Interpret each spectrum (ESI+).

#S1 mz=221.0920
strong (>30%): 130.0652 [C9H8N+ (loss of C2H5NO3)] 132.0445 [C8H6NO+ (loss of C3H7NO2)] 158.0601 [C10H8NO+ (loss of CH5NO2)] 175.0867 [C10H11N2O+ (loss of CH2O2)]
medium (5-30%): 134.0600 [C8H8NO+ (loss of C3H5NO2)] 148.0757 [C9H10NO+ (loss of C2H3NO2)] 157.0761 [C10H9N2+ (loss of CH2O2 + H2O)] 160.0758 [C10H10NO+ (loss of CH3NO2)] 162.0550 [C9H8NO2+ (loss of C2H5NO)] 186.0549 [C11H8NO2+ (loss of H2O + NH3)] 204.0656 [C11H10NO3+ (loss of NH3)] 221.0924 [precursor]
weak (<5%): 91.0545 94.0656 115.0549 120.0807 146.0598 147.0634 159.0662 176.0707
Annotation: Tentatively Oxindolylalanine, NC(CC1C(=O)Nc2ccccc21)C(=O)O (C11H12N2O3, [M+H]+). Energy setting: 27.5.
Ranked candidates for C11H12N2O3 [M+H]+: Oxindolylalanine, NC(CC1C(=O)Nc2ccccc21)C(=O)O (0.62); O=C(O)C1CC2c3ccccc3NOC2N1 (0.04); 2-(3-amino-2-oxo-3,4-dihydro-1H-quinolin-4-yl)acetic acid, NC1C(=O)Nc2ccccc2C1CC(=O)O (0.04); O=C(O)C1CC2(O)c3ccccc3NC2N1 (0.03); not listed (0.27)

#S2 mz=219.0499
strong (>30%): 71.0135 [C3H3O2+ (loss of C5H8O5)] 75.0448 [C3H7O2+ (loss of C5H4O5)] 103.0394 [C4H7O3+ (loss of C4H4O4)] 159.0288 [C6H7O5+ (loss of C2H4O2)]
medium (5-30%): 55.0186 [C3H3O+ (loss of C5H8O6)] 61.0293 [C2H5O2+ (loss of C6H6O5)] 87.0446 [C4H7O2+ (loss of C4H4O5)] 89.0239 [C3H5O3+ (loss of C5H6O4)] 131.0337 [C5H7O4+ (loss of C3H4O3)] 187.0235 [C7H7O6+ (loss of CH4O)] 203.1428 219.0500 [precursor]
weak (<5%): 155.1180
Annotation: C8H11O7+; most likely C8H10O7 as [M+H]+. No structure assigned. Energy setting: 27.5.

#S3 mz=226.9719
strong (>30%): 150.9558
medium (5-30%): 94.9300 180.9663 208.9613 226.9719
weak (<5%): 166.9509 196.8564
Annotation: Likely inorganic or metal-containing ion. Energy setting: 27.5.

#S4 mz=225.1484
strong (>30%): 56.9656 69.0343 [C4H5O+ (loss of C9H16O2)] 81.0341 [C5H5O+ (loss of C8H16O2)] 81.0705 [C6H9+ (loss of C7H12O3)] 85.0290 [C4H5O2+ (loss of C9H16O)] 91.0547 [C7H7+ (loss of C6H14O3)] 97.0288 [C5H5O2+ (loss of C8H16O)] 98.9757 107.0859 [C8H11+ (loss of C5H10O3)] 116.9861 119.0493 [C8H7O+ (loss of C5H14O2)] 143.0014 145.0282 147.0440 161.0122 175.0391 177.0546 207.0650 207.1376 [C13H19O2+ (loss of H2O)] 225.1483 [precursor]
medium (5-30%): 57.0344 [C3H5O+ (loss of C10H16O2)] 95.0497 [C6H7O+ (loss of C7H14O2)] 95.0860 [C7H11+ (loss of C6H10O3)] 119.0855 [C9H11+ (loss of C4H10O3)] 123.0807 [C8H11O+ (loss of C5H10O2)] 135.0803 [C9H11O+ (loss of C4H10O2)] 189.1275 [C13H17O+ (loss of 2 H2O)] 213.0699
Annotation: Ion formula probably C13H21O3+. Energy setting: 27.5.

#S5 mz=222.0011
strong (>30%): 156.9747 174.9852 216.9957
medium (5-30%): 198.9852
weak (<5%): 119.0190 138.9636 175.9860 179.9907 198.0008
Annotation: Likely inorganic or metal-containing ion. Energy setting: 27.5.

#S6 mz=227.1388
strong (>30%): 82.0657 [C5H8N+ (loss of C6H11NO3)] 84.0814 [C5H10N+ (loss of C6H9NO3)]
medium (5-30%): 67.0424 163.0388 181.1334 [C10H17N2O+ (loss of CH2O2)] 227.1388 [precursor]
weak (<5%): 55.0551 [C4H7+ (loss of C7H12N2O3)] 56.0503 56.9657 69.0706 74.0244 80.0501 81.0341 [C5H5O+ (loss of C6H14N2O2)] 98.0605 167.0700 [C9H11O3+ (loss of C2H8N2)] 182.0807 210.0759
Annotation: C11H19N2O3+; most likely C11H18N2O3 as [M+H]+. No structure assigned. Energy setting: 27.5.

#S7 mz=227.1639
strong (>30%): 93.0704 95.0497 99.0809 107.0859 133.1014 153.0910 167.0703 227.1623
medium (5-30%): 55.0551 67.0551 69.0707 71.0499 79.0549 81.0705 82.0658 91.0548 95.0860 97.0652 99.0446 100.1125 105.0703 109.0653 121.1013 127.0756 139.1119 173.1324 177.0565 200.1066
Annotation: Losses from the precursor: 3 H2O to 173.1324. Fragments with one fitting formula: 153.0910 C9H13O2+, 139.1119 C9H15O+, 127.0756 C7H11O2+, 121.1013 C9H13+, 109.0653 C7H9O+, 107.0859 C8H11+, 99.0809 C6H11O+, 99.0446 C5H7O2+, 97.0652 C6H9O+, 95.0860 C7H11+, 95.0497 C6H7O+, 93.0704 C7H9+. Energy setting: 27.5.

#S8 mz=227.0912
strong (>30%): 73.0291 [C3H5O2+ (loss of C8H10O3)] 140.0467 [C7H8O3+•] 155.0702 [C8H11O3+ (loss of C3H4O2)] 181.0495 [C9H9O4+ (loss of C2H6O)]
medium (5-30%): 55.0186 [C3H3O+ (loss of C8H12O4)] 65.0394 [C5H5+ (loss of C6H10O5)] 85.0290 [C4H5O2+ (loss of C7H10O3)] 95.0497 [C6H7O+ (loss of C5H8O4)] 100.1125 123.0442 [C7H7O2+ (loss of C4H8O3)] 169.0131 [C7H5O5+ (loss of C4H10)] 171.0651 [C8H11O4+ (loss of C3H4O)] 173.0809 [C8H13O4+ (loss of C3H2O)] 193.0494 [C10H9O4+ (loss of CH6O)] 209.0806 [C11H13O4+ (loss of H2O)] 227.0906 [precursor]
weak (<5%): 55.0551 56.9657 67.0550 82.0418 82.0658 93.0703 97.0654 110.0365 120.0808 125.0233 [C6H5O3+ (loss of C5H10O2)] 143.0333 167.0702
Annotation: Tentatively COc1cc(C(=O)CCO)cc(OC)c1O (C11H14O5, [M+H]+). Energy setting: 27.5.
Ranked candidates for C11H14O5 [M+H]+: COc1cc(C(=O)CCO)cc(OC)c1O (0.66); not listed (0.34)

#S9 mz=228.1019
strong (>30%): 80.0502 [C5H6N+ (loss of C9H8O2)] 103.0547 [C8H7+ (loss of C6H7NO2)] 107.0496 [C7H7O+ (loss of C7H7NO)] 131.0493 [C9H7O+ (loss of C5H7NO)] 182.0966 [C13H12N+ (loss of CH2O2)] 228.1019 [precursor]
medium (5-30%): 79.0549 [C6H7+ (loss of C8H7NO2)] 91.0548 [C7H7+ (loss of C7H7NO2)] 167.0730 180.0810 [C13H10N+ (loss of CH4O2)] 200.1068 [C13H14NO+ (loss of CO)]
weak (<5%): 57.0708 [C4H9+ (loss of C10H5NO2)] 67.0551 70.0659 [C4H8N+ (loss of C10H6O2)] 88.0763 93.0577 93.0705 95.0497 95.0860 102.0919 105.0703 [C8H9+ (loss of C6H5NO2)] 108.0447 [C6H6NO+ (loss of C8H8O)] 109.0527 115.0545 121.0650 149.0595 [C9H9O2+ (loss of C5H5N)] 155.0856 165.0699 [C13H9+ (loss of CH5NO2)]
Annotation: C14H14NO2+; most likely C14H14NO2 as [M]+. No structure assigned. Energy setting: 27.5.
Ranked candidates for C14H14NO2 [M]+: O=C(O)C(Cc1ccccc1)[n+]1ccccc1 (in silico) (0.15); not listed (0.85)

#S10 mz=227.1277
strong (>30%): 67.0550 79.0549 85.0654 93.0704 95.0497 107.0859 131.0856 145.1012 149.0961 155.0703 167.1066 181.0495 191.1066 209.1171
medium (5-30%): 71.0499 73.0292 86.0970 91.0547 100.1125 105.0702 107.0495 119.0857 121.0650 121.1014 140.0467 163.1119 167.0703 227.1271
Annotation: Losses from the precursor: H2O to 209.1171, 2 H2O to 191.1066, C2H4O2 to 167.1066, CH2O2 + H2O to 163.1119. Fragments with one fitting formula: 163.1119 C11H15O+, 155.0703 C8H11O3+, 149.0961 C10H13O+, 121.1014 C9H13+, 121.0650 C8H9O+, 119.0857 C9H11+, 107.0859 C8H11+, 107.0495 C7H7O+, 105.0702 C8H9+, 95.0497 C6H7O+, 93.0704 C7H9+, 91.0547 C7H7+. Energy setting: 27.5.

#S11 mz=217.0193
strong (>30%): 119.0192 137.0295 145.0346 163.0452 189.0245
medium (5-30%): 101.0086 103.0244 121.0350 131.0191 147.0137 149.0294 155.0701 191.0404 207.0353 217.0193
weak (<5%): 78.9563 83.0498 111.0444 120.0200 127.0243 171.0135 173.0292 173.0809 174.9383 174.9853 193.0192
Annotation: Losses from the precursor: CO to 189.0245. Energy setting: 27.5.

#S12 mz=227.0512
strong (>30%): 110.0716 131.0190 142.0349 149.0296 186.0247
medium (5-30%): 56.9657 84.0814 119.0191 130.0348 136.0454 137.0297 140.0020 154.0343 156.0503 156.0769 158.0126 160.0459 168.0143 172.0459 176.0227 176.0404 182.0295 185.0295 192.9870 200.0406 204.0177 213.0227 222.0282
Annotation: Losses from the precursor: HCN to 200.0406, CH3NO to 182.0295. Fragments with one fitting formula: 156.0769 C6H10N3O2+. Energy setting: 27.5.

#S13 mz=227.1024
strong (>30%): 82.0658 [C5H8N+ (loss of C5H7NO4)]
medium (5-30%): 67.0424 74.0244 [C2H4NO2+ (loss of C8H11NO2)] 80.0501 [C5H6N+ (loss of C5H9NO4)] 81.0342 [C5H5O+ (loss of C5H10N2O3)] 174.0248 209.0921 [C10H13N2O3+ (loss of H2O)] 227.1024 [precursor]
weak (<5%): 55.0551 [C4H7+ (loss of C6H8N2O4)] 65.0394 83.0610 [C4H7N2+ (loss of C6H8O4)] 84.0814 [C5H10N+ (loss of C5H5NO4)] 93.0578 94.0658 98.0605 [C5H8NO+ (loss of C5H7NO3)] 100.0398 100.0762 118.0654 [C8H8N+ (loss of C2H7NO4)] 119.0188 128.0342 135.0680 136.0758 145.0759 146.0448 [C5H8NO4+ (loss of C5H7N)] 163.0866 [C9H11N2O+ (loss of CH2O2 + H2O)] 182.0812 [C9H12NO3+ (loss of CH3NO)] 192.0355 210.0758 [C10H12NO4+ (loss of NH3)]
Annotation: C10H15N2O4+; most likely C10H14N2O4 as [M+H]+. No structure assigned. Likely class: Carboxylic acids and derivatives. Energy setting: 27.5.

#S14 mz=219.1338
strong (>30%): 60.0452 [C2H6NO+ (loss of C7H13NO3)] 86.0970 [C5H12N+ (loss of C4H7NO4)] 132.1019 [C6H14NO2+ (loss of C3H5NO2)] 173.1285 [C8H17N2O2+ (loss of CH2O2)]
medium (5-30%): 72.0815 [C4H10N+ (loss of C5H9NO4)] 74.0608 [C3H8NO+ (loss of C6H11NO3)] 219.1336 [precursor]
weak (<5%): 56.0503 56.9656 69.0707 84.0450 84.0813 87.0558 [C3H7N2O+ (loss of C6H12O3)] 90.0554 98.9757 119.0191 128.1070 [C7H14NO+ (loss of C2H5NO3)] 201.1233 [C9H17N2O3+ (loss of H2O)] 203.1432
Annotation: C9H19N2O4+; most likely C9H18N2O4 as [M+H]+. No structure assigned. Energy setting: 27.5.
Ranked candidates for C9H18N2O4 [M+H]+: Serylleucine, CC(C)CC(NC(=O)C(N)CO)C(=O)O (0.30); Ser-Ile, CCC(C)C(NC(=O)C(N)CO)C(=O)O (0.13); not listed (0.57)

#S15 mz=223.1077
strong (>30%): 84.0450 [C4H6NO+ (loss of C7H9NO2)] 94.0656 [C6H8N+ (loss of C5H7NO3)]
medium (5-30%): 130.0499 [C5H8NO3+ (loss of C6H7N)] 206.0812 [C11H12NO3+ (loss of NH3)]
weak (<5%): 56.0503 56.9656 67.0551 70.0658 79.0550 81.0340 81.0704 83.0498 [C5H7O+ (loss of C6H8N2O2)] 85.0291 [C4H5O2+ (loss of C7H10N2O)] 91.0546 93.0705 95.0495 [C6H7O+ (loss of C5H8N2O2)] 95.0861 107.0495 107.0859 111.0808 119.0858 120.0810 [C8H10N+ (loss of C3H5NO3)] 139.0753 177.1274 194.0704 205.1216 208.0367 223.1089 [precursor]
Annotation: Tentatively H-glu(anilide)-oh, NC(CCC(=O)Nc1ccccc1)C(=O)O (C11H14N2O3, [M+H]+). Energy setting: 27.5.
Ranked candidates for C11H14N2O3 [M+H]+: H-glu(anilide)-oh, NC(CCC(=O)Nc1ccccc1)C(=O)O (0.64); not listed (0.36)

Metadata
Organism listed for the study: Hemerocallis fulva
Acquired on: Q Exactive
Title: Reference metabolome of Hemerocallis fulva, several tissues, redundant spectra removed
